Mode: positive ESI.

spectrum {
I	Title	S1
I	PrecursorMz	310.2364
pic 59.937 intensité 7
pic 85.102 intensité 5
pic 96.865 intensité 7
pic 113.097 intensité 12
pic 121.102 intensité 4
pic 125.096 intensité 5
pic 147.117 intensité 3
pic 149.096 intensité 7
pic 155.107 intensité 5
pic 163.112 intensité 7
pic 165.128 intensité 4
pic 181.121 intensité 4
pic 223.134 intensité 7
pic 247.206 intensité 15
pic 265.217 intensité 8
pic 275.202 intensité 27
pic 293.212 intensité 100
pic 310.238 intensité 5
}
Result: Fragments with one fitting formula: 149.096 C10H13O+, 125.096 C8H13O+, 113.097 C7H13O+. Energy setting: 30.

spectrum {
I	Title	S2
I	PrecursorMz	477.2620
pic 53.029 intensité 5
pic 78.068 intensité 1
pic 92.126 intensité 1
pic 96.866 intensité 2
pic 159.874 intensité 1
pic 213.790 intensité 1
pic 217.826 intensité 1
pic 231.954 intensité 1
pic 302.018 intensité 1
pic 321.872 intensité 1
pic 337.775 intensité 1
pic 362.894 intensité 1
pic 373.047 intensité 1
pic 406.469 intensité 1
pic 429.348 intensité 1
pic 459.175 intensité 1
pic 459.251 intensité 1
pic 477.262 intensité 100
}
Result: Ion formula probably C28H38NaO5+. This ion alone may not settle the call. Energy setting: 30.

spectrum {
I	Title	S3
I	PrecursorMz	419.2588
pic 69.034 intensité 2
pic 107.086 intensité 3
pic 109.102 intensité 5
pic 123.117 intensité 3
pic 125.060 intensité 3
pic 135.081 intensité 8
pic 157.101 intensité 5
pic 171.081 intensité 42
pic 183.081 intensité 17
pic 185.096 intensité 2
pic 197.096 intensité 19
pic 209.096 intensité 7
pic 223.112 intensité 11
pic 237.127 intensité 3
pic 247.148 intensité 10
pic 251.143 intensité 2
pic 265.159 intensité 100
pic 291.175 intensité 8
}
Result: Ion formula probably C28H35O3+. Energy setting: 30.

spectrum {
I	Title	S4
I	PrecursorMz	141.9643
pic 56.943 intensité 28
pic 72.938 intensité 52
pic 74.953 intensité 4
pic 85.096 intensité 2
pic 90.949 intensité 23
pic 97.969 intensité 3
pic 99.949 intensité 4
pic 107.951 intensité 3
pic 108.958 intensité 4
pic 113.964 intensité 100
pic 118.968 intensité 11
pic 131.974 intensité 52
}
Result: Reads as inorganic or metal-containing ion. Energy setting: 30.

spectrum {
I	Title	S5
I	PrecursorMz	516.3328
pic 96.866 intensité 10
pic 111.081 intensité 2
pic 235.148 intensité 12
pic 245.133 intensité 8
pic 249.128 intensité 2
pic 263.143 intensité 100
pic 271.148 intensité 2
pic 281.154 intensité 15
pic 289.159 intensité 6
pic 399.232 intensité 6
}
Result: Ion C30H46NO6+, likely [M+NH4]+ of C30H42O6; structure open. Energy setting: 30.

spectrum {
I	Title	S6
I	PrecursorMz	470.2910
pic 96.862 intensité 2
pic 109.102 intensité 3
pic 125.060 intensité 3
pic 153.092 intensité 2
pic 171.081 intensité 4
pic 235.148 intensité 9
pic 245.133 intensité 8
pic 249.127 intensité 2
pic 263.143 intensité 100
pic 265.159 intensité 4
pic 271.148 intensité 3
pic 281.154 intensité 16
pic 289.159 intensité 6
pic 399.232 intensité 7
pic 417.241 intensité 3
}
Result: Ion C28H40NO5+, likely [M+NH4]+ of C28H36O5; structure open. Energy setting: 30.

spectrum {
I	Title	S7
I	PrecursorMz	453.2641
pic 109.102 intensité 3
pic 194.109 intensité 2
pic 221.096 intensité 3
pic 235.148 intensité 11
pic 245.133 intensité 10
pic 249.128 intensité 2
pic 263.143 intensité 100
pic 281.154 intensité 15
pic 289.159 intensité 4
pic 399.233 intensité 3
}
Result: Composition C28H37O5+; not identified further. Energy setting: 30.

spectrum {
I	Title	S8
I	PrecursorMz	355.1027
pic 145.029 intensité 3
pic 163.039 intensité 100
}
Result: Likely Chlorogenic Acid, O=C(C=Cc1ccc(O)c(O)c1)OC1CC(O)(C(=O)O)CC(O)C1O (C16H18O9, [M+H]+). Class: Cinnamic acids and derivatives. Energy setting: 30.
Candidates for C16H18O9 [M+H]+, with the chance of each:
Chlorogenic Acid, O=C(C=Cc1ccc(O)c(O)c1)OC1CC(O)(C(=O)O)CC(O)C1O: 85%
Cryptochlorogenic acid, O=C(C=Cc1ccc(O)c(O)c1)OC1C(O)CC(O)(C(=O)O)CC1O: 4%
other: 11%
Peaks:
m/z 163.039 C9H7O3+ caffeoyl acylium

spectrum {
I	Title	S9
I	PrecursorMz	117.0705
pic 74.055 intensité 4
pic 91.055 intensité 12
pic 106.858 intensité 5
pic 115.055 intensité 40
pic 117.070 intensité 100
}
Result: Ion formula probably C9H9+. Energy setting: 30.

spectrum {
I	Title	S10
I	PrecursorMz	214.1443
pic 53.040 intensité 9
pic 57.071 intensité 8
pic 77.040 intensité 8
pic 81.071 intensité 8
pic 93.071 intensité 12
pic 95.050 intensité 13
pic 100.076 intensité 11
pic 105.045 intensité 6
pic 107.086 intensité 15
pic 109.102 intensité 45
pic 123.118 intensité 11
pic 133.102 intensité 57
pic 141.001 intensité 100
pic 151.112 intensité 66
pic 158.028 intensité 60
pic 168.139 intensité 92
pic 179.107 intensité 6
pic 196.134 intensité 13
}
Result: Ion C11H20NO3+, likely [M+H]+ of C11H19NO3; structure open. Energy setting: 30.
Peaks:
m/z 53.040 C4H5+
m/z 57.071 C4H9+
m/z 77.040 C6H5+
m/z 81.071 C6H9+
m/z 93.071 C7H9+
m/z 95.050 C6H7O+
m/z 100.076 C5H10NO+
m/z 107.086 C8H11+
m/z 109.102 C8H13+
m/z 123.118 C9H15+ (C2H5NO3 lost)
m/z 133.102 C10H13+ (CH7NO3 lost)
m/z 151.112 C10H15O+ (CH5NO2 lost)
m/z 168.139 C10H18NO+ (CH2O2 lost)
m/z 179.107 C11H15O2+ (H2O + NH3 lost)
m/z 196.134 C11H18NO2+ (H2O lost)

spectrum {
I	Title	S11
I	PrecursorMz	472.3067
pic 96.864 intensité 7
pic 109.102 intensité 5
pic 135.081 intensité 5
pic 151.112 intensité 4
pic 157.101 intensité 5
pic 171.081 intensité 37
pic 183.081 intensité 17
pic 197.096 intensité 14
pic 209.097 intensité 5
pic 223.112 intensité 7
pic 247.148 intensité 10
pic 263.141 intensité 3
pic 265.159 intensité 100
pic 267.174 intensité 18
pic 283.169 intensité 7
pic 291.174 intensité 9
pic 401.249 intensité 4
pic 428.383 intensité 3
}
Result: Ion formula probably C28H42NO5+. Energy setting: 30.

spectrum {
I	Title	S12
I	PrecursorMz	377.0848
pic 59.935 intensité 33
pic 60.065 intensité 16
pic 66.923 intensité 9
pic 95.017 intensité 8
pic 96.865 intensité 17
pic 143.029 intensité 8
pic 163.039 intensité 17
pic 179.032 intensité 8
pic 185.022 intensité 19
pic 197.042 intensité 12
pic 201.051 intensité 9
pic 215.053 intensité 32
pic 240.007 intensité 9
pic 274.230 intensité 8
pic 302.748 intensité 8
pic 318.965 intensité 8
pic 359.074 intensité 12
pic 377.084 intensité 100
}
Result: Composition C16H18NaO9+; not identified further. Energy setting: 30.

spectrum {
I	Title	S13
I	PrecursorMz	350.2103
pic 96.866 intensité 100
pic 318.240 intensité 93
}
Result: Composition C18H33KNO3+; not identified further. This ion alone may not settle the call. Energy setting: 30.

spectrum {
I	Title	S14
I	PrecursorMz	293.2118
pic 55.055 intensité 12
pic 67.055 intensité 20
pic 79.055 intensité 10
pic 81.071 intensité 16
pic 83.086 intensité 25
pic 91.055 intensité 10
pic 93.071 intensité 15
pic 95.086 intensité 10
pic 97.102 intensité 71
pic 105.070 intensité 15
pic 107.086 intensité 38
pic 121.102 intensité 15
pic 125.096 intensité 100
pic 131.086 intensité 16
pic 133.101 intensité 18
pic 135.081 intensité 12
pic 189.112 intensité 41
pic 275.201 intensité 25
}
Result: Losses from the precursor: H2O to 275.201. Fragments with one fitting formula: 133.101 C10H13+, 131.086 C10H11+, 125.096 C8H13O+, 121.102 C9H13+, 107.086 C8H11+, 105.070 C8H9+, 97.102 C7H13+, 95.086 C7H11+, 93.071 C7H9+, 91.055 C7H7+, 83.086 C6H11+, 81.071 C6H9+, 79.055 C6H7+, 67.055 C5H7+. Energy setting: 30.

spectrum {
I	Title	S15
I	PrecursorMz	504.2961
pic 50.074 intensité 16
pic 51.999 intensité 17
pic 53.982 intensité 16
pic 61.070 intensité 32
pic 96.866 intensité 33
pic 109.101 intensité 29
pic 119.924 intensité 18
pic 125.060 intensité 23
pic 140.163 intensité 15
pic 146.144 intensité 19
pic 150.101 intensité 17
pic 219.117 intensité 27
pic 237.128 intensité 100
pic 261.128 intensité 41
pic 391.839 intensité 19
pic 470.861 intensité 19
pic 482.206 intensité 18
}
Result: Fragments with one fitting formula: 125.060 C7H9O2+, 109.101 C8H13+. Energy setting: 30.

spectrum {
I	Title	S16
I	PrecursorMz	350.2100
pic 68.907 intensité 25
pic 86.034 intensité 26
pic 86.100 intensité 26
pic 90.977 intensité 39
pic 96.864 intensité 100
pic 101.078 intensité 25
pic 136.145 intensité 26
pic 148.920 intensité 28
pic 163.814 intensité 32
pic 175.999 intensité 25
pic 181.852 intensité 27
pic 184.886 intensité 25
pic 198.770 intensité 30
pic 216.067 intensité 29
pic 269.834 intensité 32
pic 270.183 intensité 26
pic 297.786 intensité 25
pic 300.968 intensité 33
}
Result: Ion formula probably C18H33KNO3+. This ion alone may not settle the call. Energy setting: 30.

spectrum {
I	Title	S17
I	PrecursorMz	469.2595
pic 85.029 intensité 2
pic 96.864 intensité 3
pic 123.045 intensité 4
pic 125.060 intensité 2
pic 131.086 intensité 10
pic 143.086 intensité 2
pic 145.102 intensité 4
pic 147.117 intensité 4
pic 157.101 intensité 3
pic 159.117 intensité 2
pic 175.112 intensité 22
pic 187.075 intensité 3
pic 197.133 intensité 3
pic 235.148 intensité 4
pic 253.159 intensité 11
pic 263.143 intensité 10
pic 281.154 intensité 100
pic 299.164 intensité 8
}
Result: Composition C28H37O6+; not identified further. Energy setting: 30.

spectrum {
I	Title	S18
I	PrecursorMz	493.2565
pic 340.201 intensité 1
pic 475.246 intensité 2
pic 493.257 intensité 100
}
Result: Ion C28H38NaO6+, likely [M+Na]+ of C28H38O6; structure open. Class: Steroids and steroid derivatives. This scan alone may not settle the call. Energy setting: 30.
Candidates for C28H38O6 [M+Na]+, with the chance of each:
Withanolide D, CC1=C(C)C(=O)OC(C(C)(O)C2CCC3C4CC5OC56C(O)C=CC(=O)C6(C)C4CCC32C)C1: 22%
Withanone, CC1=C(C)C(=O)OC(C(C)C2(O)CCC3C4C5OC5C5(O)CC=CC(=O)C5(C)C4CCC32C)C1: 4%
other: 74%
Peaks:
m/z 475.246 C28H36NaO5+ (H2O lost)
m/z 493.257 C28H38NaO6+ precursor

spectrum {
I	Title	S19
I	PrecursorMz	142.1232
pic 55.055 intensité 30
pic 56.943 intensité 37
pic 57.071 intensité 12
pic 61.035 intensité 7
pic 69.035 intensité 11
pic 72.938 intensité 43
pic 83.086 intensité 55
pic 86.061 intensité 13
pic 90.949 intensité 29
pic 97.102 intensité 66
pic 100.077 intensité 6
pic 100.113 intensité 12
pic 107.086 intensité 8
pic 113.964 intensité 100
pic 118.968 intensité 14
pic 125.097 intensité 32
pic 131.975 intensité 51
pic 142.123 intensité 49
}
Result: Composition C8H16NO+; not identified further. May be an in-source fragment. Energy setting: 30.

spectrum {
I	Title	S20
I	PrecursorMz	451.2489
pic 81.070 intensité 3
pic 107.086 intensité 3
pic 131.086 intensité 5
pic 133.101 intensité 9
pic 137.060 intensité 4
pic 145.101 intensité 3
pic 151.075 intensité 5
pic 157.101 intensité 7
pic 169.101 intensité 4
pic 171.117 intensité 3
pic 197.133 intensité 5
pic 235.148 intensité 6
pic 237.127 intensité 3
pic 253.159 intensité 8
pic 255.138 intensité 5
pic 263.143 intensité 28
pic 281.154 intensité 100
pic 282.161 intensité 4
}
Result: Ion formula probably C28H35O5+. Energy setting: 30.

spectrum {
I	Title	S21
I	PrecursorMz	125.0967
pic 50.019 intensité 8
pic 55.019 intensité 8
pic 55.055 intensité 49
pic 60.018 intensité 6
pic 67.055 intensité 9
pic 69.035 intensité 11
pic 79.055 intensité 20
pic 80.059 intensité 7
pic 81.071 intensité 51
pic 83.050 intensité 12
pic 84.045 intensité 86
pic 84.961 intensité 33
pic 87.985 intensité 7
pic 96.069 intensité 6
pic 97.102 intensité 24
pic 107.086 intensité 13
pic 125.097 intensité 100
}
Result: Composition C8H13O+; not identified further. May be an in-source fragment. Energy setting: 30.
Peaks:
m/z 55.019 C3H3O+ (C5H10 lost)
m/z 55.055 C4H7+ (C4H6O lost)
m/z 67.055 C5H7+ (C3H6O lost)
m/z 69.035 C4H5O+ (C4H8 lost)
m/z 79.055 C6H7+ (C2H6O lost)
m/z 81.071 C6H9+ (C2H4O lost)
m/z 83.050 C5H7O+ (C3H6 lost)
m/z 97.102 C7H13+ (CO lost)
m/z 107.086 C8H11+ (H2O lost)
m/z 125.097 C8H13O+ precursor

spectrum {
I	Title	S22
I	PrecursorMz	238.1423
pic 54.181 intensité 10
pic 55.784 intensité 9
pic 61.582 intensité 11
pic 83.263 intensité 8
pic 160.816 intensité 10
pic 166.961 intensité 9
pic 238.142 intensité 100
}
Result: Composition C11H21NNaO3+; not identified further. This ion alone may not settle the call. Energy setting: 30.

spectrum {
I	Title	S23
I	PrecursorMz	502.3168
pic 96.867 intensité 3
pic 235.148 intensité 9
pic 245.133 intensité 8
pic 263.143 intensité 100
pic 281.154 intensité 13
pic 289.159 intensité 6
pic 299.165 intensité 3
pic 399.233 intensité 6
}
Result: Ion C29H44NO6+, likely [M+NH4]+ of C29H40O6; structure open. Energy setting: 30.
